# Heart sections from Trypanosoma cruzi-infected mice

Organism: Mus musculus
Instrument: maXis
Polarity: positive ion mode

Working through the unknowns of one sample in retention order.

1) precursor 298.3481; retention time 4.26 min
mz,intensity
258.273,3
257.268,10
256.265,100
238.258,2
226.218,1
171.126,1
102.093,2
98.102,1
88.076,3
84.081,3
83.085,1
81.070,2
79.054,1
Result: Ion formula probably C20H44N+. Some main peaks are unassigned, so the spectrum may be mixed.

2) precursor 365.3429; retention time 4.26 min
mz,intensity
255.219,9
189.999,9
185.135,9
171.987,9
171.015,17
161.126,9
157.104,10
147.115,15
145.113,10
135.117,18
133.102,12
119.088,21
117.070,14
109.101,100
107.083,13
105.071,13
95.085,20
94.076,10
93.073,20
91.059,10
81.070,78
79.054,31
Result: Ion formula probably C24H45O2+. Estimated probability 0.74.
Peaks: 79.054: C6H7+ | 81.070: C6H9+ | 95.085: C7H11+ | 105.071: C8H9+ | 109.101: C8H13+ | 117.070: C9H9+ | 133.102: C10H13+ | 135.117: C10H15+

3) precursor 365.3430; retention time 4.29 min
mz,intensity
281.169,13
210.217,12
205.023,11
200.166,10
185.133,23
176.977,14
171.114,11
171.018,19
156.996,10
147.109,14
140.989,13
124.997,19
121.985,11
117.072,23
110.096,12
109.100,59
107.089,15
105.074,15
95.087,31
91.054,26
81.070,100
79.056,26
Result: Ion formula probably C24H45O2+. A better scan would help confirm this. Some main peaks are unassigned, so the spectrum may be mixed.

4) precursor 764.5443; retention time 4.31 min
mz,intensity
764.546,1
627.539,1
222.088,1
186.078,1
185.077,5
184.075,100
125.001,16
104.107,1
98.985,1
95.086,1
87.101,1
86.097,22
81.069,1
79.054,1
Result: Ion formula probably C40H79NO10P+. Estimated probability 0.59.
Peaks: 86.097: C5H12N+ | 764.546: precursor

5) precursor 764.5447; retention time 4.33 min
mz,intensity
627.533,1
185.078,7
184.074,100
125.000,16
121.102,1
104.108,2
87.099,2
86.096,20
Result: Ion formula probably C40H79NO10P+. Estimated probability 0.59.
Peaks: 86.096: C5H12N+

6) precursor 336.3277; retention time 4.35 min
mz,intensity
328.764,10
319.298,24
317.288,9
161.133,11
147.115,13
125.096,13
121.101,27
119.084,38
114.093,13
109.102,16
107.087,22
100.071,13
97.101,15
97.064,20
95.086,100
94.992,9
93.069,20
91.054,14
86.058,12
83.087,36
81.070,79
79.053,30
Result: Ion formula probably C22H42NO+. Estimated probability 0.79.
Peaks: 79.053: C6H7+ | 81.070: C6H9+ | 83.087: C6H11+ | 91.054: C7H7+ | 93.069: C7H9+ | 95.086: C7H11+ | 97.064: C6H9O+ | 97.101: C7H13+ | 107.087: C8H11+ | 109.102: C8H13+ | 114.093: C6H12NO+ | 121.101: C9H13+ | 125.096: C8H13O+ | 161.133: C12H17+ loss of C10H25NO | 319.298: C22H39O+ loss of NH3

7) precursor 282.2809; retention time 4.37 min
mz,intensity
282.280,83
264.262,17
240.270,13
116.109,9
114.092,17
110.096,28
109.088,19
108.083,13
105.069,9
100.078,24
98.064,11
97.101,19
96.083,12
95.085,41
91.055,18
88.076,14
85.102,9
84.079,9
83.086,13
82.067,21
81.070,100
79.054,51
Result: The ion is C18H36NO+. A better scan would help confirm this. Estimated probability 0.93.
Peaks: 79.054: C6H7+ | 81.070: C6H9+ | 82.067: C5H8N+ | 83.086: C6H11+ loss of C12H25NO | 84.079: C5H10N+ loss of C13H26O | 85.102: C6H13+ loss of C12H23NO | 88.076: C4H10NO+ loss of C14H26 | 91.055: C7H7+ loss of C11H29NO | 95.085: C7H11+ loss of C11H25NO | 97.101: C7H13+ loss of C11H23NO | 105.069: C8H9+ loss of C10H27NO | 110.096: C7H12N+ loss of C11H24O | 114.092: C6H12NO+ loss of C12H24 | 116.109: C6H14NO+ loss of C12H22 | 240.270: C16H34N+ loss of C2H2O | 282.280: precursor

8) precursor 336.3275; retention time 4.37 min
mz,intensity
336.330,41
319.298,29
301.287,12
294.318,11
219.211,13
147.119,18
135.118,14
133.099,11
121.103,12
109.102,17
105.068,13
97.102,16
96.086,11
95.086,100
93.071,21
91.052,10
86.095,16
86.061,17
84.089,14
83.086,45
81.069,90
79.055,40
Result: Ion formula probably C22H42NO+. Estimated probability 0.79.
Peaks: 79.055: C6H7+ | 81.069: C6H9+ | 83.086: C6H11+ | 86.061: C4H8NO+ | 93.071: C7H9+ | 95.086: C7H11+ | 97.102: C7H13+ | 109.102: C8H13+ | 121.103: C9H13+ | 135.118: C10H15+ | 147.119: C11H15+ loss of C11H27NO | 219.211: C16H27+ loss of C6H15NO | 294.318: C20H40N+ loss of C2H2O | 319.298: C22H39O+ loss of NH3 | 336.330: precursor

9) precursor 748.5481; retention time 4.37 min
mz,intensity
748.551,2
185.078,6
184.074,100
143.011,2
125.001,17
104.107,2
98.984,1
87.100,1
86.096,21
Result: Likely the lipid PC 32:1;O (C40H78NO9P, [M+H]+). Estimated probability 0.81.
Peaks: 86.096: C5H12N+ | 748.551: precursor

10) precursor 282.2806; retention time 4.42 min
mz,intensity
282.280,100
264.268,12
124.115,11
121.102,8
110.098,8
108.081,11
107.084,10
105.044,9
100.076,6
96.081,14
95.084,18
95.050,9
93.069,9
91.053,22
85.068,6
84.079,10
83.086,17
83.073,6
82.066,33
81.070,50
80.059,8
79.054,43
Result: Ion formula probably C18H36NO+. Estimated probability 0.89.
Peaks: 79.054: C6H7+ | 81.070: C6H9+ | 82.066: C5H8N+ | 83.086: C6H11+ loss of C12H25NO | 91.053: C7H7+ loss of C11H29NO | 93.069: C7H9+ loss of C11H27NO | 95.050: C6H7O+ loss of C12H29N | 95.084: C7H11+ loss of C11H25NO | 96.081: C6H10N+ loss of C12H26O | 100.076: C5H10NO+ loss of C13H26 | 107.084: C8H11+ loss of C10H25NO | 108.081: C7H10N+ loss of C11H26O | 110.098: C7H12N+ loss of C11H24O | 121.102: C9H13+ loss of C9H23NO | 264.268: C18H34N+ loss of H2O | 282.280: precursor

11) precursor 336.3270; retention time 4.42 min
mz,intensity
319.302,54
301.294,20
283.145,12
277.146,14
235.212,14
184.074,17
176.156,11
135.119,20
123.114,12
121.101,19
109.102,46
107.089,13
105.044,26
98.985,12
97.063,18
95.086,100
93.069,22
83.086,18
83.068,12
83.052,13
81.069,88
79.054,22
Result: Ion formula probably C22H42NO+. Estimated probability 0.80.
Peaks: 79.054: C6H7+ | 81.069: C6H9+ | 83.086: C6H11+ | 93.069: C7H9+ | 95.086: C7H11+ | 109.102: C8H13+ | 121.101: C9H13+ | 135.119: C10H15+ | 319.302: C22H39O+ loss of NH3

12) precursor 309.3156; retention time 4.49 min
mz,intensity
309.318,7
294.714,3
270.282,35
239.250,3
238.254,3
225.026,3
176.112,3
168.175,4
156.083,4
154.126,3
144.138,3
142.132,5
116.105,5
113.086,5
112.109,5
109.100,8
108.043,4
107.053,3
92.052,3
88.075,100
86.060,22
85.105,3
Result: By mass alone: 88.075 C4H10NO+, 86.060 C4H8NO+.

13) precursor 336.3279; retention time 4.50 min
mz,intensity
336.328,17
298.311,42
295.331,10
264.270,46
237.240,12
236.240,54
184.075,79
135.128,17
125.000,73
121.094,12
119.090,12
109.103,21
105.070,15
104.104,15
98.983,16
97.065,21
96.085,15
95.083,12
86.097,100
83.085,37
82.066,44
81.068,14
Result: By mass alone: 109.103 C8H13+, 86.097 C5H12N+, 83.085 C6H11+, 82.066 C5H8N+.

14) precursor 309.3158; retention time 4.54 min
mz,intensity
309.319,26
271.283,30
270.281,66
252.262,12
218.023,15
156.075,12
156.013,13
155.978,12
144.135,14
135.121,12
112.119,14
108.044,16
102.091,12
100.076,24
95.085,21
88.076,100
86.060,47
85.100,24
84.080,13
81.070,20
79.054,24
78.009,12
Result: By mass alone: 88.076 C4H10NO+, 86.060 C4H8NO+, 84.080 C5H10N+.

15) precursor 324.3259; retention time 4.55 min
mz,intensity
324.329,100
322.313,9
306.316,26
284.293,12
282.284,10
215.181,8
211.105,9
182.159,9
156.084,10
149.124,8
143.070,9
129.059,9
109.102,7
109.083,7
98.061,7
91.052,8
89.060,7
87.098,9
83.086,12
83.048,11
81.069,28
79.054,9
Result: Ion formula probably C21H42NO+.

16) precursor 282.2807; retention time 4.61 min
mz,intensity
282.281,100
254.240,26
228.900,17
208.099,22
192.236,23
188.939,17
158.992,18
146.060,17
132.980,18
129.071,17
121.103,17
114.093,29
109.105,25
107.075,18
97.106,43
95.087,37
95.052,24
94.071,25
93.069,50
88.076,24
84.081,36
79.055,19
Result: Ion formula probably C18H36NO+.

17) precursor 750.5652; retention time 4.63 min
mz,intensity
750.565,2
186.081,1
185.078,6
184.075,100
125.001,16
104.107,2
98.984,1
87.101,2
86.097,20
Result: The ion is C40H81NO9P+. Estimated probability 1.00.
Peaks: 86.097: C5H12N+ | 750.565: precursor

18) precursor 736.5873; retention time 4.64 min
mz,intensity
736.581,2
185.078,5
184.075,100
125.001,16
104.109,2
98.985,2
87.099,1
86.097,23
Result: Tentatively the lipid PC O-32:0;O (C40H82NO8P, [M+H]+). Estimated probability 0.80.
Peaks: 86.097: C5H12N+

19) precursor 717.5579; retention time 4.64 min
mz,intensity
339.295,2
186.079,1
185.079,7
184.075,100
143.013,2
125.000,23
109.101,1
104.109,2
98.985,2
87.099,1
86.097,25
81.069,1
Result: Ion formula probably C39H78N2O7P+.
Peaks: 86.097: C5H12N+

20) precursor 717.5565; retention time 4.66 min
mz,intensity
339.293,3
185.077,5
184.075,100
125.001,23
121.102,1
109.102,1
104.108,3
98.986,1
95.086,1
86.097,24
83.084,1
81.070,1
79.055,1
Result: Ion formula probably C39H78N2O7P+.
Peaks: 86.097: C5H12N+

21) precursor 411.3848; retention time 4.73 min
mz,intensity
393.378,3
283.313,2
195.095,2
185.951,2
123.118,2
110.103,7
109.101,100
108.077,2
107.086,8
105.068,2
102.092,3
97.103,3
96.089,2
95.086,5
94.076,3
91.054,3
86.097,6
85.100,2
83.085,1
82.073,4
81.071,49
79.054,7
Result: Ion formula probably C26H51O3+. Estimated probability 0.53.
Peaks: 79.054: C6H7+ | 81.071: C6H9+ | 95.086: C7H11+ | 107.086: C8H11+ | 109.101: C8H13+

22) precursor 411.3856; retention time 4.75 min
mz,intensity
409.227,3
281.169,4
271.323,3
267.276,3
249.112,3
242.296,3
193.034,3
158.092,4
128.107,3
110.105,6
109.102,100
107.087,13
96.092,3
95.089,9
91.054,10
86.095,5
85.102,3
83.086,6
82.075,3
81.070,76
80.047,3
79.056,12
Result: Ion formula probably C26H51O3+. A better scan would help confirm this. Estimated probability 0.81.
Peaks: 79.056: C6H7+ | 81.070: C6H9+ | 83.086: C6H11+ | 91.054: C7H7+ | 107.087: C8H11+ | 109.102: C8H13+
